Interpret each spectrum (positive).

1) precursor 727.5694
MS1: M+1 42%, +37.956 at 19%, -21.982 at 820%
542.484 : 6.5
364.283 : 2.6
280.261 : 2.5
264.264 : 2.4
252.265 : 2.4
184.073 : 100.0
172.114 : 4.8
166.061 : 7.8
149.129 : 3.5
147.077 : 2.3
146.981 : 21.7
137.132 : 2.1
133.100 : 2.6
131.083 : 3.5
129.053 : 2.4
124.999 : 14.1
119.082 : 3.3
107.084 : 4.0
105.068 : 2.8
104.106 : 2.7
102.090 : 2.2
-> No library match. Ranked ion formulas (unconfirmed): C39H81N2NaO6P+ (score 0.11, explains 76%). Retention time: 10.8 min. Collision energy 56.

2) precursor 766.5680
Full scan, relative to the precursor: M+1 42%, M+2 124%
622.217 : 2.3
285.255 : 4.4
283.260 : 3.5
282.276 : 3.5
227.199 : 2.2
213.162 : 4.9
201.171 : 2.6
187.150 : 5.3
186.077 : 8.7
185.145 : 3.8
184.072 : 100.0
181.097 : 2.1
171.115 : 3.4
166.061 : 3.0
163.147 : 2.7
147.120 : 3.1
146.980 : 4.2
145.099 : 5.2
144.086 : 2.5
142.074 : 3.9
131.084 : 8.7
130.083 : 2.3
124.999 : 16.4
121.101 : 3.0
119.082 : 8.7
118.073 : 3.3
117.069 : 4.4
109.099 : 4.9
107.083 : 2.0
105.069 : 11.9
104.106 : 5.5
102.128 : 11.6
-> Ion formula C44H81NO7P+; adduct and structure open. This scan alone may not settle the call. Estimated probability 0.98. Retention time: 10.9 min. Collision energy 59.
Assigned peaks: 104.106 = C5H14NO+; 105.069 = C8H9+; 117.069 = C9H9+; 124.999 = C2H6O4P+; 131.084 = C10H11+; 184.072 = C5H15NO4P+; 213.162 = C16H21+; 285.255 = C21H33+

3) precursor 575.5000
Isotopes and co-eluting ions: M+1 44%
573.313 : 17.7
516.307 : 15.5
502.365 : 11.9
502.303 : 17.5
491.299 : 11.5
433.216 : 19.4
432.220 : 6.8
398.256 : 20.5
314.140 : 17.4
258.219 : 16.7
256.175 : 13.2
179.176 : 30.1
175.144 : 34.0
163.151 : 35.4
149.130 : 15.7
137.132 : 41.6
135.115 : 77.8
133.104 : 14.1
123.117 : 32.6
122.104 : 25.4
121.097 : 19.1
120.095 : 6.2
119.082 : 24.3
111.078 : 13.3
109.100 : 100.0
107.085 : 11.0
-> Tentative composition C37H67O4+. Some main peaks are unassigned, so the spectrum may be mixed. Retention time: 11.0 min. Collision energy 44.

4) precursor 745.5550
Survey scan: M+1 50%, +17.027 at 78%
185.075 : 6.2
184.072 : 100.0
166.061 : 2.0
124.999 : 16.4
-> Tentative composition C41H79NO8P+. Retention time: 11.0 min. Collision energy 57.

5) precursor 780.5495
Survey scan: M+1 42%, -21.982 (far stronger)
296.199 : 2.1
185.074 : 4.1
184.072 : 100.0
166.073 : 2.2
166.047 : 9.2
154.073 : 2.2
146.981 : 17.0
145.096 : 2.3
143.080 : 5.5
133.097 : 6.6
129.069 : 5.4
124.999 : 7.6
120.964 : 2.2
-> Ion C44H79NO8P+, likely [M+H]+ of C44H78NO8P; structure open. Class: Glycerophospholipids. This scan alone may not settle the call. Estimated probability 0.93. Retention time: 11.1 min. Collision energy 60.
Assigned peaks: 124.999 = C2H6O4P+; 129.069 = C10H9+; 184.072 = C5H15NO4P+

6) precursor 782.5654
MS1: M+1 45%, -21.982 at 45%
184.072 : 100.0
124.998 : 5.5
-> Ion C44H81NO8P+, likely [M+H]+ of C44H80NO8P; structure open. Estimated probability 0.92. Retention time: 11.1 min. Collision energy 60.
Assigned peaks: 184.072 = C5H15NO4P+

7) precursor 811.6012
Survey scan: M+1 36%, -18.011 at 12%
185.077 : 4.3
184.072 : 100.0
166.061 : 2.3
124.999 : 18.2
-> [M+H]+ of PC 38:4, C46H84NO8P. The selected precursor is its M+1 isotope peak. Estimated probability 0.91. Retention time: 11.1 min. Collision energy 62.

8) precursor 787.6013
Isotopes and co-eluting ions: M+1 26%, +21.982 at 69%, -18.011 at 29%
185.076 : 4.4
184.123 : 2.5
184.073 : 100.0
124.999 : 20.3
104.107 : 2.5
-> Ion formula C44H85NO8P+; adduct and structure open. Class: Glycerophospholipids. The selected precursor is its M+1 isotope peak. Estimated probability 0.97. Retention time: 11.2 min. Collision energy 61.

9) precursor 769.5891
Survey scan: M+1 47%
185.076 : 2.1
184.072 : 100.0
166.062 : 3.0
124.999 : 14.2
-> Probably PC O-36:4, C44H82NO7P, as [M+H]+. The selected precursor is its M+1 isotope peak. Estimated probability 0.87. Retention time: 11.2 min. Collision energy 59.1.

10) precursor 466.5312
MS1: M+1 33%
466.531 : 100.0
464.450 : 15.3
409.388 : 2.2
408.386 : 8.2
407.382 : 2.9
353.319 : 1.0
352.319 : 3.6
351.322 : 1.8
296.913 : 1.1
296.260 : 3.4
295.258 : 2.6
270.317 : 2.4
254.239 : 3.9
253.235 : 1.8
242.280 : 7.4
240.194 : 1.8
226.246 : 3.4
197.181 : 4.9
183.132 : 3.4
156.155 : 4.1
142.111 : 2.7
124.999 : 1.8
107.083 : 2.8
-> Tentative composition C32H68N+. This scan alone may not settle the call. Retention time: 11.2 min. Collision energy 35.

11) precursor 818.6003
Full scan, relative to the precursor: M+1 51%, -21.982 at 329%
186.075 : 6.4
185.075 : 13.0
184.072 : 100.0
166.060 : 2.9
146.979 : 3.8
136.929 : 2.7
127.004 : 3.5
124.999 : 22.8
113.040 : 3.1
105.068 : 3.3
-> Ion C48H85NO7P+, likely [M+H]+ of C48H84NO7P; structure open. Estimated probability 0.86. Retention time: 11.2 min. Collision energy 63.
Assigned peaks: 124.999 = C2H6O4P+; 184.072 = C5H15NO4P+

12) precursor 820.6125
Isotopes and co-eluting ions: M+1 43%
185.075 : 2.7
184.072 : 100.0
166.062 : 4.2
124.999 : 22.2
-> Ion C48H87NO7P+, likely [M+H]+ of C48H86NO7P; structure open. Estimated probability 0.83. Retention time: 11.3 min. Collision energy 63.
Assigned peaks: 124.999 = C2H6O4P+; 166.062 = C5H13NO3P+; 184.072 = C5H15NO4P+

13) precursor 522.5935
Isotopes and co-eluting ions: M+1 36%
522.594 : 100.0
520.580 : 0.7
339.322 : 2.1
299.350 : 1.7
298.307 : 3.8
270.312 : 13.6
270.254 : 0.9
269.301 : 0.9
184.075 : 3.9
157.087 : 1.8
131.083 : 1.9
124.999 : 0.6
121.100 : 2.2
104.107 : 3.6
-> Tentative composition C36H76N+. This scan alone may not settle the call. Retention time: 11.4 min. Collision energy 39.

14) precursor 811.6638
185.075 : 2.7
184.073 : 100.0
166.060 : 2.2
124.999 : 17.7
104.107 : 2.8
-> A weak lead: SM 42:3;O2, C47H91N2O6P, [M+H]+. Estimated probability 0.56. The spectrum may be mixed. Retention time: 11.5 min. Collision energy 62.
Assigned peaks: 124.999 = C2H6O4P+; 184.073 = C5H15NO4P+

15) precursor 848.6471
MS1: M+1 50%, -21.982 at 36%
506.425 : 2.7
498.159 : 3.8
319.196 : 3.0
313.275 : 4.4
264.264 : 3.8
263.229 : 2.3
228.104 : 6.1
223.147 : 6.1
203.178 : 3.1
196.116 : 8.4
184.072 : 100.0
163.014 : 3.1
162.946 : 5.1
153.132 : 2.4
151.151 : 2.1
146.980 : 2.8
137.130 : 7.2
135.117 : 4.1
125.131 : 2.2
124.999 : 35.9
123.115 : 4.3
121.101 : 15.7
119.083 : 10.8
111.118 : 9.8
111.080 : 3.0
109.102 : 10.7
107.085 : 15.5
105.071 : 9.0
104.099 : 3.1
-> A weak lead: PC O-42:6, C50H90NO7P, [M+H]+. Estimated probability 0.58. Retention time: 11.7 min. Collision energy 65.
Assigned peaks: 107.085 = C8H11+; 121.101 = C9H13+; 124.999 = C2H6O4P+; 135.117 = C10H15+; 184.072 = C5H15NO4P+; 223.147 = C17H19+

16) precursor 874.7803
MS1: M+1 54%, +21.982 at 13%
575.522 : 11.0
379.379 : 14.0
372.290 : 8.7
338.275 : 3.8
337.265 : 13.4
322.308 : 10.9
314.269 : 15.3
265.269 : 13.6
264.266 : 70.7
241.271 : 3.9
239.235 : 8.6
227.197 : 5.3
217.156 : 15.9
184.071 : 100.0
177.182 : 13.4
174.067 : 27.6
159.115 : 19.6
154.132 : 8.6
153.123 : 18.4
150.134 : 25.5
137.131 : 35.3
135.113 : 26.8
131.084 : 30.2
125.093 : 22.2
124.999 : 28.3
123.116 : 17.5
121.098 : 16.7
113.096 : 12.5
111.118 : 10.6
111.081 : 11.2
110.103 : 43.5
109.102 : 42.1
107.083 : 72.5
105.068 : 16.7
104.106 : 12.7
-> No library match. No formula scored well. By mass alone: 154.132 C8H16N3+, 137.131 C10H17+, 123.116 C9H15+, 113.096 C7H13O+, 111.081 C7H11O+, 104.106 C5H14NO+. Retention time: 11.7 min. Collision energy 68.

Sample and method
Source: Homo sapiens
Instrument: Agilent 6550 QTOF
Method: RPLC positive mode
Material: follicular fluid
Clinical group: unexplained infertility
Sample: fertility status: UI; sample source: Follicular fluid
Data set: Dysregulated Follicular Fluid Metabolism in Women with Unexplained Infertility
